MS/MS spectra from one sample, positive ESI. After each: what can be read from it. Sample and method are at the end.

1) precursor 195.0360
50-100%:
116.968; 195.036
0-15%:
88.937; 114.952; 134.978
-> Reads as inorganic or metal-containing ion. Estimated probability 0.80. Observed at 255 s.

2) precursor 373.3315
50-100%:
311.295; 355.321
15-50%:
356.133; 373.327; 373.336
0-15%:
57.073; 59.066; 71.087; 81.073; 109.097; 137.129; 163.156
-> Precursor loses H2O to 355.321. Likely formula C22H44O4 ([M+H]+, ion C22H45O4+). Class: Glycerolipids. Estimated probability 0.95. Observed at 256 s.

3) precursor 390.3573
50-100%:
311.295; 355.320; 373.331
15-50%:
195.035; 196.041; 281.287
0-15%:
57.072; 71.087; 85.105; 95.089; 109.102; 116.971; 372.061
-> Precursor loses NH3 to 373.331, H2O + NH3 to 355.320. Ion formula probably C22H48NO4+. This ion alone may not settle the call. Estimated probability 0.79. Observed at 256 s.

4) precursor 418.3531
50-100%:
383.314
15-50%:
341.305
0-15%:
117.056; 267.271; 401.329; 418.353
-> Likely formula C23H44O5 ([M+NH4]+, ion C23H48NO5+). Class: Glycerolipids. Estimated probability 0.99. Observed at 256 s.

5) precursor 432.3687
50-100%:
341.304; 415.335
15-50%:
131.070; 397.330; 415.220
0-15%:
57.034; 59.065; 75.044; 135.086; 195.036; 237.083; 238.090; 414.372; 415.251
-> Ion formula probably C24H50NO5+. Observed at 257 s.

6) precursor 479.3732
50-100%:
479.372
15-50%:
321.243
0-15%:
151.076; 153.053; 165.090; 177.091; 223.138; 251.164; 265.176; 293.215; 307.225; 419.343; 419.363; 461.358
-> The ion is C29H51O5+. This scan alone may not settle the call. Observed at 257 s.

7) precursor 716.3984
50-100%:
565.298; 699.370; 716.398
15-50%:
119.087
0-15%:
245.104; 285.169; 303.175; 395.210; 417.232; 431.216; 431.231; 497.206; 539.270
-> Formula candidates: C43H53F3N3O3+ (score 0.09, explains 100%). Observed at 257 s.

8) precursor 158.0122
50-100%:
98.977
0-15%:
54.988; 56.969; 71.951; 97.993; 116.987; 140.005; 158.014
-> Reads as inorganic or metal-containing ion. Estimated probability 0.80. Observed at 264 s.

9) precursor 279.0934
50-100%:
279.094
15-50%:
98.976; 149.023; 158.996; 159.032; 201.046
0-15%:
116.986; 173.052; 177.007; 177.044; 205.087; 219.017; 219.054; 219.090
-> Precursor loses C6H6 to 201.046. Triphenylphosphine oxide, O=P(c1ccccc1)(c1ccccc1)c1ccccc1 or a close isomer (C18H15OP, [M+H]+). Observed at 264 s.

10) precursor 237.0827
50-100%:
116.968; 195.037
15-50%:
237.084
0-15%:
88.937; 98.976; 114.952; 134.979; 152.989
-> Likely calcium adduct ion: CaC8H21O3S+. Estimated probability 0.93. Observed at 266 s.

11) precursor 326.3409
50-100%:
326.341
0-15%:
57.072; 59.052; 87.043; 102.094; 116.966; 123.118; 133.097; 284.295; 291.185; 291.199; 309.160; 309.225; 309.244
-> Precursor loses C3H6 to 284.295. Fragment formulas: 284.295 C18H38NO+, 123.118 C9H15+. Likely formula C21H43NO ([M+H]+, ion C21H44NO+). Class: Fatty Acyls. Estimated probability 0.73. Observed at 269 s.
Candidates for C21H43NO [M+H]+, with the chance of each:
  N-propan-2-yloctadecanamide, CCCCCCCCCCCCCCCCCC(=O)NC(C)C, p=0.39
  16-methyl-N-propan-2-ylheptadecanamide, CC(C)CCCCCCCCCCCCCCC(=O)NC(C)C, p=0.06
  not listed, p=0.55

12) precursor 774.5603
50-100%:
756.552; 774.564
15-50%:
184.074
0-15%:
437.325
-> Precursor loses H2O to 756.552. Assigned ions: 756.552 C42H79NO8P+, 184.074 C5H15NO4P+. A weak lead: PS O-36:2, C42H80NO9P, [M+H]+. Estimated probability 0.53. Observed at 273 s.

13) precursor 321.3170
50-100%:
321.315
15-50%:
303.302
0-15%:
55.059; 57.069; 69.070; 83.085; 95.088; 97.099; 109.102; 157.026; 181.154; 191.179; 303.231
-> The ion is C22H41O+. This scan alone may not settle the call. Observed at 273 s.

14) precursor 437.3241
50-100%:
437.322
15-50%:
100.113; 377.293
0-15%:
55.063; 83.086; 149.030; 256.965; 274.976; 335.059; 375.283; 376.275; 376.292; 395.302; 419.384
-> The ion is C24H46NaO5+. This ion alone may not settle the call. Observed at 274 s.

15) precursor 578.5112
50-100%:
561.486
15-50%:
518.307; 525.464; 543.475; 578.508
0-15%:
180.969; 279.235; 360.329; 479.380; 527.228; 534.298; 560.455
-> Precursor loses NH3 to 561.486, H2O + NH3 to 543.475. Likely formula C36H64O4 ([M+NH4]+, ion C36H68NO4+). Class: Fatty Acyls. This scan alone may not settle the call. Estimated probability 0.80. Observed at 275 s.
Candidates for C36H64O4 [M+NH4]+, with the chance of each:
  CCCCCCC1C=CC(CCCCCCCC(=O)O)C(C=CCCCCCCCC(=O)O)C1CCCCCC, p=0.24
  CCCCCC=CCC1C(CCCCCC)C=CC(CCCCCCCC(=O)O)C1CCCCCCCC(=O)O, p=0.10
  CCCCCC1C=CC(CCCCCCCCC(=O)O)C(C=CCCCCCCCCC(=O)O)C1CCCCC, p=0.06
  not listed, p=0.60

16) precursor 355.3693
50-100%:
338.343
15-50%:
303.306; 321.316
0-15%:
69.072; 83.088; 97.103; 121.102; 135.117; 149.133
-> Precursor loses NH3 to 338.343. Peaks explained: 338.343 C22H44NO+, 135.117 C10H15+. Ion formula probably C22H47N2O+. Estimated probability 0.81. Observed at 276 s.

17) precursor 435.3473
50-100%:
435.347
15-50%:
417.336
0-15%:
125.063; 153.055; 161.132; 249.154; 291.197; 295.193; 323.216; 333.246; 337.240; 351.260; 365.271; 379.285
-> Precursor loses H2O to 417.336, C4H8 to 379.285. Ion formula probably C27H47O4+. Estimated probability 0.82. Observed at 277 s.

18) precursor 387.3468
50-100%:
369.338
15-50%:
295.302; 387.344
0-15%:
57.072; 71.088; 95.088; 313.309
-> Precursor loses H2O to 369.338. A weak lead: MG 20:0, C23H46O4, [M+H]+. This scan alone may not settle the call. Estimated probability 0.60. Observed at 286 s.

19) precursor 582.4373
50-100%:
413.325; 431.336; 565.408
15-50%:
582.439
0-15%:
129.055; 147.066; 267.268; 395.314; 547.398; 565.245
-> Fragments: 565.408 C33H57O7+, 431.336 C24H47O6+, 413.325 C24H45O5+, 267.268 C18H35O+, 147.066 C6H11O4+, 129.055 C6H9O3+. Ion formula probably C33H60NO7+. Estimated probability 0.64. Observed at 289 s.

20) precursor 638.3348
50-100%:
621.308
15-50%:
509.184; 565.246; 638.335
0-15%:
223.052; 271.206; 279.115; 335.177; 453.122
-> Precursor loses NH3 to 621.308. Fragment formulas: 621.308 C33H51O7P2+, 565.246 C29H43O7P2+, 509.184 C25H35O7P2+. Ion formula probably C33H54NO7P2+. Estimated probability 0.59. Observed at 298 s.
Candidates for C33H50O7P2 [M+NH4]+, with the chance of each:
  CC(C)(C)c1ccc(OP2OCC3(CO2)COP(=O)(Oc2ccc(C(C)(C)C)cc2C(C)(C)C)OC3)c(C(C)(C)C)c1, p=0.39
  not listed, p=0.61

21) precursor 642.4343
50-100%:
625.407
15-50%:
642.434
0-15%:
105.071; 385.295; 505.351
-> Precursor loses NH3 to 625.407. Ion formula probably C38H60NO7+. Estimated probability 0.51. Observed at 301 s.
Candidates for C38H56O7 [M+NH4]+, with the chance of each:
  CCCCCCCCCCCCCCCC(=O)OCC(O)C1OC(c2ccc(C)cc2)OC2COC(c3ccc(C)cc3)OC21 (in silico), p=0.10
  not listed, p=0.90

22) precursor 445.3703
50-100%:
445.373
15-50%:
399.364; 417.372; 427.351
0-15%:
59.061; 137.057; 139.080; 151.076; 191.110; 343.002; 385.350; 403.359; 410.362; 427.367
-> Precursor loses C2H2O to 403.359, CH2O2 to 399.364, C2H4O2 to 385.350. Low-mass fragments fit 59.061 C2H7N2+. Observed at 303 s.

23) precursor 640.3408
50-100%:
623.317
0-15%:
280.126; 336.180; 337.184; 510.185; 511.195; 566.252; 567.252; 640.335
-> Precursor loses NH3 to 623.317. Formula candidates: C31H50N3O11+ (score 0.15, explains 86%). Observed at 303 s.

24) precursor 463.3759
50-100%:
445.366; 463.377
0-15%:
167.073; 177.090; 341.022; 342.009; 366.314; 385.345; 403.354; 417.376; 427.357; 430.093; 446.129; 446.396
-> Precursor loses H2O to 445.366, 2 H2O to 427.357, C2H4O2 to 403.354. Ion formula probably C29H51O4+. Estimated probability 0.55. Observed at 308 s.
Candidates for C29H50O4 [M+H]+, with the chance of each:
  Alpha-Tocospiro A, CC(=O)C1(O)C(C)=C(C)C(=O)C12CCC(C)(CCCC(C)CCCC(C)CCCC(C)C)O2, p=0.23
  CC1=C2CCC(C)(CCCC(C)CCCC(C)CCCC(C)C)OC23OC3(C)C(C)(O)C1=O, p=0.04
  not listed, p=0.73

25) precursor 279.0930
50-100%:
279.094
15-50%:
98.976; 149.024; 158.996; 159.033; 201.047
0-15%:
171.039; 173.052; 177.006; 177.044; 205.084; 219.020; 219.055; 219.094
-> Precursor loses C6H6 to 201.047. Triphenylphosphine oxide, O=P(c1ccccc1)(c1ccccc1)c1ccccc1 or a close isomer (C18H15OP, [M+H]+). Observed at 310 s.

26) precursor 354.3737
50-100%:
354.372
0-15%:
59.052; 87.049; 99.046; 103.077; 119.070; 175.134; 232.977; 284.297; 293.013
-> Likely formula C23H47NO ([M+H]+, ion C23H48NO+). Observed at 310 s.

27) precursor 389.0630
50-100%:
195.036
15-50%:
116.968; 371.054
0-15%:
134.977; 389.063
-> Possibly a dimer of the ion at 195.036. Precursor loses H2O to 371.054. Observed at 310 s.

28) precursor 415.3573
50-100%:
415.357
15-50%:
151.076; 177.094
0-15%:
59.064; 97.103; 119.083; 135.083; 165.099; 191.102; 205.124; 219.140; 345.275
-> Ion formula probably C28H47O2+. This scan alone may not settle the call. Estimated probability 0.77. Observed at 310 s.
Candidates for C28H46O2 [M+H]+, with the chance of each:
  CC(C)=CCCC(C)CCCC(C)CCCC1(C)CCc2cc(O)c(C)c(C)c2O1, p=0.11
  CC(C)=CCCC(C)CCCC(C)CCCC1(C)CCc2c(C)c(O)cc(C)c2O1, p=0.10
  CC(=CCCC(C)CCCC1(C)CCc2c(C)c(O)cc(C)c2O1)CCCC(C)C, p=0.09
  CC(=CCCC(C)CCCC1(C)CCc2cc(O)c(C)c(C)c2O1)CCCC(C)C, p=0.09
  CC(=CCCC1(C)CCc2cc(O)c(C)c(C)c2O1)CCCC(C)CCCC(C)C, p=0.07
  not listed, p=0.54

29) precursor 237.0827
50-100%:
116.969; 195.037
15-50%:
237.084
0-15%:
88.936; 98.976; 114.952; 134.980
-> Likely calcium adduct ion: CaC8H21O3S+. Estimated probability 0.93. Observed at 312 s.

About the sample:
Sample origin: Homo sapiens
Clinical group: healthy control
Material: fasted plasma
Method: positive mode QTOF
Data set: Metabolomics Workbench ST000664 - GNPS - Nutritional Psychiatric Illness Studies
